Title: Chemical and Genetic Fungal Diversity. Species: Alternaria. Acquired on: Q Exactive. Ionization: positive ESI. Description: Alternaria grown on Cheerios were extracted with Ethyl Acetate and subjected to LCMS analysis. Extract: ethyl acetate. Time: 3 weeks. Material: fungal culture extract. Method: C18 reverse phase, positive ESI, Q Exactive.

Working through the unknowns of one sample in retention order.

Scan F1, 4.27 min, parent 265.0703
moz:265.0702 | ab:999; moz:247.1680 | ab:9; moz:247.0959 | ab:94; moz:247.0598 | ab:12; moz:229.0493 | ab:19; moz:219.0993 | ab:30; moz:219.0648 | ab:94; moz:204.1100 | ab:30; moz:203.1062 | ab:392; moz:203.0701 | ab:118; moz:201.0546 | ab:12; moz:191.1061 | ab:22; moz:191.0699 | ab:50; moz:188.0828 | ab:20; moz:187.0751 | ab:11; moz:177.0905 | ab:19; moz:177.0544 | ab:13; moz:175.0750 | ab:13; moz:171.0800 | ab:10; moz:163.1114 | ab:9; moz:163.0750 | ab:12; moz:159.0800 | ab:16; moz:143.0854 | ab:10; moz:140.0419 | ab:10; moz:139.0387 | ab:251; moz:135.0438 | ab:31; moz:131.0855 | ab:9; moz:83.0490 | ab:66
Neutral losses: CH2O2 to 219.0648, C2H2O3 to 191.0699. Likely formula C13H12O6 ([M+H]+, ion C13H13O6+).

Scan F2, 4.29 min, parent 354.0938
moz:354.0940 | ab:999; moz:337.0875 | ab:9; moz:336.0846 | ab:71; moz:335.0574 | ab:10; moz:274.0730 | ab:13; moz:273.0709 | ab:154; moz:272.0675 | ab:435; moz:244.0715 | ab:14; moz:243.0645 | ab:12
Neutral losses: H2O to 336.0846. Tentative composition C17H17NNaO6+. This scan alone may not settle the call.

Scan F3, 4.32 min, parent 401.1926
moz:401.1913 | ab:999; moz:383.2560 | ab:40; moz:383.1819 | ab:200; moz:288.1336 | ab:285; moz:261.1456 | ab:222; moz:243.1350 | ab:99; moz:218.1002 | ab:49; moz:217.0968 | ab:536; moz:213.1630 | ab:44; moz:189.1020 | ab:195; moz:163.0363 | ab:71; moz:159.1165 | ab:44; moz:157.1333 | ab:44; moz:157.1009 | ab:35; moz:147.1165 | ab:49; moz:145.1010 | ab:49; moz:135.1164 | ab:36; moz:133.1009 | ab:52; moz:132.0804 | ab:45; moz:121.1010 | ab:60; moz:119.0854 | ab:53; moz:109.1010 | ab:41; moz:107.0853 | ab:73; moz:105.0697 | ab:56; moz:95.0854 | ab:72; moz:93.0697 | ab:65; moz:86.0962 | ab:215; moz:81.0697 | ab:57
Neutral losses: H2O to 383.1819. By mass alone: 121.1010 C9H13+, 119.0854 C9H11+, 107.0853 C8H11+, 105.0697 C8H9+, 95.0854 C7H11+, 93.0697 C7H9+, 86.0962 C5H12N+, 81.0697 C6H9+. Tentative formulas, best first: C19H25N6O4+ 0.58. Top candidate: [M+H]+ of C19H24N6O4.

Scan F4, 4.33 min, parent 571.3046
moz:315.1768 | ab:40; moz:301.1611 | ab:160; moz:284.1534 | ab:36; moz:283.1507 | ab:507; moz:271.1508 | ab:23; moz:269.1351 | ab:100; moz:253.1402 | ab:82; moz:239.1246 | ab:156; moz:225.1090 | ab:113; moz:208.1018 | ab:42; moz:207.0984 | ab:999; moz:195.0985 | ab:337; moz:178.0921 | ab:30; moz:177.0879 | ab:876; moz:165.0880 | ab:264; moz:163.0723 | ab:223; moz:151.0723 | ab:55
Tentative formulas, best first: C31H48NaO6S+ 0.10.

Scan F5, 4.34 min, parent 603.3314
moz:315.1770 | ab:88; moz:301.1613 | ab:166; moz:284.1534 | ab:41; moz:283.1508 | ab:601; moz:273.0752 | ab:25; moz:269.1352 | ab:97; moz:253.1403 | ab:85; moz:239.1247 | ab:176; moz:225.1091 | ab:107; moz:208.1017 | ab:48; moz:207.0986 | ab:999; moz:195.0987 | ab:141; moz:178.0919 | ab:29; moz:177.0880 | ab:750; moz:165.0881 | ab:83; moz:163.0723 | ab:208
Unassigned.

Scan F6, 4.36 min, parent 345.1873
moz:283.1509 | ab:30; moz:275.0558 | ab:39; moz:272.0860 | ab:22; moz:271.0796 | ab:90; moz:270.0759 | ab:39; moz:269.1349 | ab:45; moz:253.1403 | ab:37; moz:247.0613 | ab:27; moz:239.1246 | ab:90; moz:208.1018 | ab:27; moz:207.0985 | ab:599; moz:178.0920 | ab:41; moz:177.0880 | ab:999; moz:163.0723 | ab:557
Tentative composition C13H25N6O5+. This ion alone may not settle the call.

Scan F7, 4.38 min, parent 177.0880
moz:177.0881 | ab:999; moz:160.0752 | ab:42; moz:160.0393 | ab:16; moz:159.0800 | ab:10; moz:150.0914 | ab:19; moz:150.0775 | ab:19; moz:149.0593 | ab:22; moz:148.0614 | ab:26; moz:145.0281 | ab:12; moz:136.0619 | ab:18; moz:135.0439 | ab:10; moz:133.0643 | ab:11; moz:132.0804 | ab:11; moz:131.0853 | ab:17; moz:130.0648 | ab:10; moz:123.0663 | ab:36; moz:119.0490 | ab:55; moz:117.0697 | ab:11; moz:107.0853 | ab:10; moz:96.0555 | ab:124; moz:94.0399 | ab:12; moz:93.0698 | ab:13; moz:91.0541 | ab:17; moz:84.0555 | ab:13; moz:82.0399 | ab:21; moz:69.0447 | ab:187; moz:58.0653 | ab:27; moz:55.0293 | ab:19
Main product ions: 148.0614 C6H6N5+, 123.0663 C5H7N4+, 96.0555 C4H6N3+, 82.0399 C3H4N3+, 69.0447 C3H5N2+, 55.0293 C2H3N2+. Tentative composition C7H9N6+.

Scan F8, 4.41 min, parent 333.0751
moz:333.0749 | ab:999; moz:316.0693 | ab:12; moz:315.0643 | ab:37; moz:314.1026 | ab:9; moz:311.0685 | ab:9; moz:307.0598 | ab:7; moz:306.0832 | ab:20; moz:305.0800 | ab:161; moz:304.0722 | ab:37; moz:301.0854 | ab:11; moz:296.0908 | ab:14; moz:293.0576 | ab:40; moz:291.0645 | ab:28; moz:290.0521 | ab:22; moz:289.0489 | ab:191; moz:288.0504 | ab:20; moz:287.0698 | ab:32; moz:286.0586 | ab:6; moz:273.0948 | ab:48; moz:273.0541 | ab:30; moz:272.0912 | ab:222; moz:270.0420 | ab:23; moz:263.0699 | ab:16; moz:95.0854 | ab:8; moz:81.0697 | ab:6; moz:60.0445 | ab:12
Neutral losses: H2O to 315.0643, CO to 305.0800, CH2O2 to 287.0698, C2H4O2 to 273.0541. Assigned ions: 315.0643 C20H11O4+, 305.0800 C19H13O4+, 291.0645 C18H11O4+, 287.0698 C19H11O3+. Ion formula C20H13O5+; adduct and structure open.
Chance of each structure for C20H12O5 [M+H]+: O=C1CCC(O)=c2c1c(O)cc1c3ccc(O)c4c3-c(ccc4=O)c21 (0.22) | 1,4,9-trihydroxy-1,2-dihydroperylene-3,10-dione, O=c1ccc2c3c(c4ccc(O)c5c(=O)ccc2c45)C(O)CC(O)=c13 (0.20) | Halenaquinone, CC12CCC(=O)c3coc(c31)C(=O)c1cc3c(cc12)C(=O)C=CC3=O (0.07) | something else (0.51)

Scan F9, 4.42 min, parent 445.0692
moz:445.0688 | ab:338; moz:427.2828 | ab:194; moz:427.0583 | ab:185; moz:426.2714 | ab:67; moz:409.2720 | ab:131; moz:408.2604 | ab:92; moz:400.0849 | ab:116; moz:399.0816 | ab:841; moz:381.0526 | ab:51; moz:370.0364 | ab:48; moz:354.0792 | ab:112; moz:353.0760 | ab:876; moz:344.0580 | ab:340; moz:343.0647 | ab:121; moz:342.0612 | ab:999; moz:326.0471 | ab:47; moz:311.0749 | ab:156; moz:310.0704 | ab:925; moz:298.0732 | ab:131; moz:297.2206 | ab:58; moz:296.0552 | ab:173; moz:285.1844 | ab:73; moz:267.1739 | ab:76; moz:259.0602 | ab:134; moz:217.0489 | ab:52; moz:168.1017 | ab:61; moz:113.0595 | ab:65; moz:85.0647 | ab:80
Neutral losses: H2O to 427.0583. Tentative composition C20H17N2O8S+. This scan alone may not settle the call.

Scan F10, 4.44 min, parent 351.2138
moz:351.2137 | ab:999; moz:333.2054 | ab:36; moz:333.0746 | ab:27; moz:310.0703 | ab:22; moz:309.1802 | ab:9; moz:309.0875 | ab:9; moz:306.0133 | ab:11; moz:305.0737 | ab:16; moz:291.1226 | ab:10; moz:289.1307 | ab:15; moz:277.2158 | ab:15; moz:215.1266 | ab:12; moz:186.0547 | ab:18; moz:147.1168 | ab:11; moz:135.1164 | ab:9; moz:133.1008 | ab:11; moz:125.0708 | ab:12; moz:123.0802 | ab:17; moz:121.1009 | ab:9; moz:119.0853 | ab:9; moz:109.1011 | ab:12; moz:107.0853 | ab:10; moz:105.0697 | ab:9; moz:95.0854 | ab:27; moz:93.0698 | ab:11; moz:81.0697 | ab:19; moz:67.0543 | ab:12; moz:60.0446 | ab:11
Likely formula C18H32O5 ([M+Na]+, ion C18H32NaO5+). This scan alone may not settle the call.

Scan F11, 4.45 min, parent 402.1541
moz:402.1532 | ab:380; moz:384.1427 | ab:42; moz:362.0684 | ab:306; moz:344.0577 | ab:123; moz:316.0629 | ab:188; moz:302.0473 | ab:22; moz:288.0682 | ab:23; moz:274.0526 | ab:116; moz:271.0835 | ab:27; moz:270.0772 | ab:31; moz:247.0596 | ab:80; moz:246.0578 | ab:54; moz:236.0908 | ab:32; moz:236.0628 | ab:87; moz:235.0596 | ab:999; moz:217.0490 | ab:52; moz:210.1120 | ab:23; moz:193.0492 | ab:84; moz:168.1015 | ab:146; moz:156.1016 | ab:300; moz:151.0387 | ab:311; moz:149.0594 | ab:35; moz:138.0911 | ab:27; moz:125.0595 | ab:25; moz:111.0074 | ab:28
Likely formula C21H23NO7 ([M+H]+, ion C21H24NO7+).

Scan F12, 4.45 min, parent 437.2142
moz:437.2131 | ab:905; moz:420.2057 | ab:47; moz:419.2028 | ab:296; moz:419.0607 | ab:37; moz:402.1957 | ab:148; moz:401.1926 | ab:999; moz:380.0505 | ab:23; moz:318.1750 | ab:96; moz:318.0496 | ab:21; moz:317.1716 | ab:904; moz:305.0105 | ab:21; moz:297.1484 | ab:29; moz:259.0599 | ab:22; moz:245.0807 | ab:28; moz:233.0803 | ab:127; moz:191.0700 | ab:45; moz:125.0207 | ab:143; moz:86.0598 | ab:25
Neutral losses: H2O to 419.2028, 2 H2O to 401.1926. Tentative composition C21H34NaO8+.

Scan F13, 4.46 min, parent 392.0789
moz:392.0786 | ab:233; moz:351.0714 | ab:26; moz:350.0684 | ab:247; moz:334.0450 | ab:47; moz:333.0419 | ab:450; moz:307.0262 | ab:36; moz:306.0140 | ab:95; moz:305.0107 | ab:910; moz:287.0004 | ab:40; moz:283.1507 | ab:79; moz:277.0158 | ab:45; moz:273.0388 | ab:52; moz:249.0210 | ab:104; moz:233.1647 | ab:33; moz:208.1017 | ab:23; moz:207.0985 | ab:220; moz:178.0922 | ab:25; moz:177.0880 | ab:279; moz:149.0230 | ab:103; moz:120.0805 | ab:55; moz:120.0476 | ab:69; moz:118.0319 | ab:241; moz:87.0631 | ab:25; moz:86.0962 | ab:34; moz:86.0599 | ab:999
Neutral losses: C2H2O to 350.0684. Assigned ions: 350.0684 C16H16NO6S+, 333.0419 C16H13O6S+, 305.0107 C14H9O6S+, 249.0210 C12H9O4S+, 118.0319 C4H8NOS+, 86.0599 C4H8NO+. Likely formula C18H17NO7S ([M+H]+, ion C18H18NO7S+).

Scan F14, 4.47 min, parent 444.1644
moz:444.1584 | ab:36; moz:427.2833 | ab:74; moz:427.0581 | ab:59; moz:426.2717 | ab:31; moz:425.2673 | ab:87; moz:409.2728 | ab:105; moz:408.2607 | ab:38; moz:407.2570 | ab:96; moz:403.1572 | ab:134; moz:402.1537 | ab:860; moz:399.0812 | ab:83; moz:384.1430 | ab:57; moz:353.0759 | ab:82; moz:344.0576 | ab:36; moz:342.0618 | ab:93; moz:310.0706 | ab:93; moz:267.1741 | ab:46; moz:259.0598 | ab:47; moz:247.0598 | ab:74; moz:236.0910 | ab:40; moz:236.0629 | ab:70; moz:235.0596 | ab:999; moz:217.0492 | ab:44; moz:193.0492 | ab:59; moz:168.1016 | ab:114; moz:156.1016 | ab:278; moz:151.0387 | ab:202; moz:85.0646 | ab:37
Neutral losses: C2H2O to 402.1537. Assigned ions: 402.1537 C21H24NO7+, 235.0596 C12H11O5+, 156.1016 C8H14NO2+. Likely formula C23H25NO8 ([M+H]+, ion C23H26NO8+).

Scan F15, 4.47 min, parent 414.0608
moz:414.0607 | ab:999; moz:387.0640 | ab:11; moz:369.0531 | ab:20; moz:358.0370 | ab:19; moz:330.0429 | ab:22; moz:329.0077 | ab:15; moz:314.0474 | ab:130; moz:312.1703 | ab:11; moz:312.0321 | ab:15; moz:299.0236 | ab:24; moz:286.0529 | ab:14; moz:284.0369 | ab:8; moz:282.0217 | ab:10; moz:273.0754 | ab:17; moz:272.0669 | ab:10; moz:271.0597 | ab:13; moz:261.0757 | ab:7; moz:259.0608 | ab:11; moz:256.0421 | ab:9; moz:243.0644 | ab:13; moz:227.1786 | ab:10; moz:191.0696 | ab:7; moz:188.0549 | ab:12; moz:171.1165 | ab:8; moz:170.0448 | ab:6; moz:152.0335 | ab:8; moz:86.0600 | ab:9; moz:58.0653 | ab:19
Likely formula C18H17NO7S ([M+Na]+, ion C18H17NNaO7S+). This ion alone may not settle the call.

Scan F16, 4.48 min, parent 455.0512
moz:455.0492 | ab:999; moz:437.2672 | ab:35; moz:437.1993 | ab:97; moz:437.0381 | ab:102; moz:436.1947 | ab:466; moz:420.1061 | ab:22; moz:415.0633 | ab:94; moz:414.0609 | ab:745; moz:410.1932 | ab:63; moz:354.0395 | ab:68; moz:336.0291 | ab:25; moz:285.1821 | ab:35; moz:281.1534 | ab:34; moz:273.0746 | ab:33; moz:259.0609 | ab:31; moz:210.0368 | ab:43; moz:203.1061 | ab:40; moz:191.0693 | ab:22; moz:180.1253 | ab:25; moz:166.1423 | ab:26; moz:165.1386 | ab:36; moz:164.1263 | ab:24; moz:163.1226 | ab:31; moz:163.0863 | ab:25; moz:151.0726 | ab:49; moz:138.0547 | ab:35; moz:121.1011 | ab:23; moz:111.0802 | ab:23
Tentative composition C19H16N2NaO8S+. This ion alone may not settle the call.

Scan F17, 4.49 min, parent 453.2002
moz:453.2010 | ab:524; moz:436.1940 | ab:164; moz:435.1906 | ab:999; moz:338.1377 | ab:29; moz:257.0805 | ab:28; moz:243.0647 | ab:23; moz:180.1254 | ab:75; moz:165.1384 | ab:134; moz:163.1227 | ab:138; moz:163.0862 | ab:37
Neutral losses: H2O to 435.1906. Tentative composition C25H29N2O6+. This scan alone may not settle the call.

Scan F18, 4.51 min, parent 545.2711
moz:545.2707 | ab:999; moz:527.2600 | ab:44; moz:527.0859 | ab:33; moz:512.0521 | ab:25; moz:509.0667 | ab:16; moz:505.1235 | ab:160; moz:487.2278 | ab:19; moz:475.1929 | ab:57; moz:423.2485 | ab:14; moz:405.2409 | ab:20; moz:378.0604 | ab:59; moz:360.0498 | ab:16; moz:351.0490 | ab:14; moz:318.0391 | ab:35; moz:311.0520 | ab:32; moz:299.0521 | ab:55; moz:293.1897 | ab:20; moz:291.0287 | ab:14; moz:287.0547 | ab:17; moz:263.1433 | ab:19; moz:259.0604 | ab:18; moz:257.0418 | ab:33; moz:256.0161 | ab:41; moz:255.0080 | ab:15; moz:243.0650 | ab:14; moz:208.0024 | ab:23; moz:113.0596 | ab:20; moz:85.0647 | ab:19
Neutral losses: H2O to 527.2600. Main product ions: 475.1929 C23H32NaO9+, 299.0521 C14H12NaO6+. Likely formula C28H42O9 ([M+Na]+, ion C28H42NaO9+).

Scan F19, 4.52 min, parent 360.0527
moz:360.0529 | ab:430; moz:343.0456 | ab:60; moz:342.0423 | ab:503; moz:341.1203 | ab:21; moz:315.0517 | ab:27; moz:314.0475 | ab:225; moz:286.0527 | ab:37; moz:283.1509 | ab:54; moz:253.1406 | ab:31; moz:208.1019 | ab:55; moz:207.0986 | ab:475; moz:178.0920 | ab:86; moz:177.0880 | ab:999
Neutral losses: H2O to 342.0423, CH2O2 to 314.0475. Peaks explained: 342.0423 C17H12NO5S+, 314.0475 C16H12NO4S+. Likely formula C17H13NO6S ([M+H]+, ion C17H14NO6S+). Some main peaks are unassigned, so the spectrum may be mixed.
